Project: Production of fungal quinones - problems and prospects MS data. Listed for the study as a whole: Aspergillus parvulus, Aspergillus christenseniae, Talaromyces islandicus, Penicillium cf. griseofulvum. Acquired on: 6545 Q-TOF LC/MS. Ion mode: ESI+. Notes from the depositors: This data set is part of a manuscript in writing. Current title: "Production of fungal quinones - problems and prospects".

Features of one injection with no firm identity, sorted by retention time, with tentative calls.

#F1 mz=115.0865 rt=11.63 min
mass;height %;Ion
42.0328;100;C2H4N+ (loss of C3H7NO)
74.0590;75;C3H8NO+ (loss of C2H3N)
115.0854;18;C5H11N2O+ (precursor)
Call: Best ion formula, uncertain: C5H11N2O+. A better scan would help confirm this. Confidence 0.70.

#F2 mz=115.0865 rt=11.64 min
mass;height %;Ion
42.0338;100;C2H4N+ (loss of C3H7NO)
43.0165;50;
Call: Best ion formula, uncertain: C5H11N2O+. A better scan would help confirm this. Confidence 0.71.

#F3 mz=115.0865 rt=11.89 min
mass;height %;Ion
42.0332;77;C2H4N+ (loss of C3H7NO)
74.0592;100;C3H8NO+ (loss of C2H3N)
115.0849;27;
Call: Best ion formula, uncertain: C5H11N2O+. A better scan would help confirm this. Confidence 0.62.

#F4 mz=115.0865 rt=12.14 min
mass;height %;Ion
41.6205;13;
42.0330;100;C2H4N+ (loss of C3H7NO)
74.0585;12;
Call: C5H11N2O+; most likely C5H10N2O as [M+H]+. No structure assigned. A better scan would help confirm this. Confidence 0.83.

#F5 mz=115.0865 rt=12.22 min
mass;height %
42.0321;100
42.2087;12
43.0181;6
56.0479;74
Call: Best ion formula, uncertain: C5H11N2O+. A better scan would help confirm this. Much of the strong signal is not assigned to this ion.

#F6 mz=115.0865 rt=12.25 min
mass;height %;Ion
42.0336;100;C2H4N+ (loss of C3H7NO)
74.0587;87;
115.0875;12;C5H11N2O+ (precursor)
Call: Best ion formula, uncertain: C5H11N2O+. A better scan would help confirm this. Confidence 0.87.

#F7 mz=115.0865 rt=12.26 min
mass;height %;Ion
42.0337;100;C2H4N+ (loss of C3H7NO)
53.8189;15;
Call: C5H11N2O+; most likely C5H10N2O as [M+H]+. No structure assigned. A better scan would help confirm this. Confidence 0.75.

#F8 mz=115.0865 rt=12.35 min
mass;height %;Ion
42.0333;61;C2H4N+ (loss of C3H7NO)
74.0594;100;C3H8NO+ (loss of C2H3N)
115.0854;32;C5H11N2O+ (precursor)
Call: Best ion formula, uncertain: C5H11N2O+. A better scan would help confirm this. Confidence 0.86.

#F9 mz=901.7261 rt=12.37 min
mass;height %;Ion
81.0695;3;C6H9+
187.1485;9;C14H19+
303.2272;6;C18H32NaO2+
448.3488;5;
599.4980;9;
601.1826;5;
621.4866;50;
621.7093;2;
901.7239;100;C57H98NaO6+ (precursor)
Call: Best ion formula, uncertain: C57H98NaO6+.

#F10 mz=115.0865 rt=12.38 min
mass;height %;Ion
42.0331;89;C2H4N+ (loss of C3H7NO)
42.2155;4;
74.0589;100;C3H8NO+ (loss of C2H3N)
115.0857;42;C5H11N2O+ (precursor)
Call: Best ion formula, uncertain: C5H11N2O+. A better scan would help confirm this. Confidence 0.88.

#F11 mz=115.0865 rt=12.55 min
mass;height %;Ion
42.0337;100;C2H4N+ (loss of C3H7NO)
74.5233;10;
Call: C5H11N2O+; most likely C5H10N2O as [M+H]+. No structure assigned. A better scan would help confirm this. Confidence 0.73.

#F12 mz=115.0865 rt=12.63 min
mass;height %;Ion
42.0330;100;C2H4N+ (loss of C3H7NO)
42.1346;12;
74.0586;44;
115.0860;15;C5H11N2O+ (precursor)
Call: Best ion formula, uncertain: C5H11N2O+. A better scan would help confirm this. Confidence 0.76.

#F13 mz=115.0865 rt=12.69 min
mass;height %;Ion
42.0331;100;C2H4N+ (loss of C3H7NO)
74.0591;96;C3H8NO+ (loss of C2H3N)
115.0862;56;C5H11N2O+ (precursor)
Call: Best ion formula, uncertain: C5H11N2O+. A better scan would help confirm this. Confidence 0.82.

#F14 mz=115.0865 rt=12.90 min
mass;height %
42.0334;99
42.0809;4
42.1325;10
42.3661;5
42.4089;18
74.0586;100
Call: Best ion formula, uncertain: C5H11N2O+. A better scan would help confirm this.

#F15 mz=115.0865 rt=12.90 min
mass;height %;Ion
42.0329;100;C2H4N+ (loss of C3H7NO)
42.1123;5;
43.0165;13;
Call: Best ion formula, uncertain: C5H11N2O+. Confidence 0.77.

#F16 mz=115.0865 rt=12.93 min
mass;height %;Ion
42.0330;100;C2H4N+ (loss of C3H7NO)
74.0589;60;C3H8NO+ (loss of C2H3N)
115.0851;31;C5H11N2O+ (precursor)
Call: Best ion formula, uncertain: C5H11N2O+. A better scan would help confirm this. Confidence 0.89.

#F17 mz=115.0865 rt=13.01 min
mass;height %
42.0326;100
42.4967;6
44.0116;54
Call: The ion is C5H11N2O+. A better scan would help confirm this.

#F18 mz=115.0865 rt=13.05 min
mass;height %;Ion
42.0330;100;C2H4N+ (loss of C3H7NO)
42.0873;5;
42.0944;3;
74.0592;49;C3H8NO+ (loss of C2H3N)
74.2103;5;
Call: Best ion formula, uncertain: C5H11N2O+. A better scan would help confirm this. Confidence 0.90.

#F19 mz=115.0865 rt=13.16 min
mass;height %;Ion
42.0331;100;C2H4N+ (loss of C3H7NO)
43.0170;11;C2H3O+ (loss of C3H8N2)
74.0597;41;C3H8NO+ (loss of C2H3N)
74.0884;5;
115.0860;14;C5H11N2O+ (precursor)
Call: Best ion formula, uncertain: C5H11N2O+. A better scan would help confirm this. Confidence 0.56.

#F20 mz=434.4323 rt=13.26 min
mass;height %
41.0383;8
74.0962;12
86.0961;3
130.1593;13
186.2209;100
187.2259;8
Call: Fragments with one fitting formula: 130.1593 C8H20N+, 74.0962 C4H12N+, 41.0383 C3H5+.

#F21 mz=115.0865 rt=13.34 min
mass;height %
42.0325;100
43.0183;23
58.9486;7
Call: Best ion formula, uncertain: C5H11N2O+. A better scan would help confirm this.

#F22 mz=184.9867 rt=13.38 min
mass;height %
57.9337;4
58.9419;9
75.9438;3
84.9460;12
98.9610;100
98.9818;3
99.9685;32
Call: Reads as inorganic or metal-containing ion. Confidence 0.80.

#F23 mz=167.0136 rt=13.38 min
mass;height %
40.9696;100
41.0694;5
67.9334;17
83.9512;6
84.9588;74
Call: Reads as inorganic or metal-containing ion. A better scan would help confirm this. Confidence 0.76.

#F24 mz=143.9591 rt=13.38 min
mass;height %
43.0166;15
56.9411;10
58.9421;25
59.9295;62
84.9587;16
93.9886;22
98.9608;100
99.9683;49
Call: Reads as inorganic or metal-containing ion. Confidence 0.80.

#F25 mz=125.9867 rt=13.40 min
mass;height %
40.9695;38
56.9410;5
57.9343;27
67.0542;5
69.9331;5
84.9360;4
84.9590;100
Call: Reads as inorganic or metal-containing ion. A better scan would help confirm this. Confidence 0.73.

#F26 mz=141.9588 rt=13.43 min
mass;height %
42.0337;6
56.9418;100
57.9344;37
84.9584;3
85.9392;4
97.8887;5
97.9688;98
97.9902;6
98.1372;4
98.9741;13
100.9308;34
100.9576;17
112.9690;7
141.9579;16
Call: Reads as inorganic or metal-containing ion. Confidence 0.80.

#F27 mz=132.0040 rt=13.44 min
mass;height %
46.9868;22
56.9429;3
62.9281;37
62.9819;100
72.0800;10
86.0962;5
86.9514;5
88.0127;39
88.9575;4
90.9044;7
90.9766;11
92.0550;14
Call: Reads as inorganic or metal-containing ion. Confidence 0.80.

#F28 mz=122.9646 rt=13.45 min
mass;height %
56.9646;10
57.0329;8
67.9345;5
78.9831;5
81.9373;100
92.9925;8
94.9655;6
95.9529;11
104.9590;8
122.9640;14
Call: Reads as inorganic or metal-containing ion. Confidence 0.80.

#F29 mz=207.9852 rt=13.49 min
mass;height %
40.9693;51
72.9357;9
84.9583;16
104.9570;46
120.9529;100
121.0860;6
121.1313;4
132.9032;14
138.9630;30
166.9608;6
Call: Reads as inorganic or metal-containing ion. Confidence 0.80.
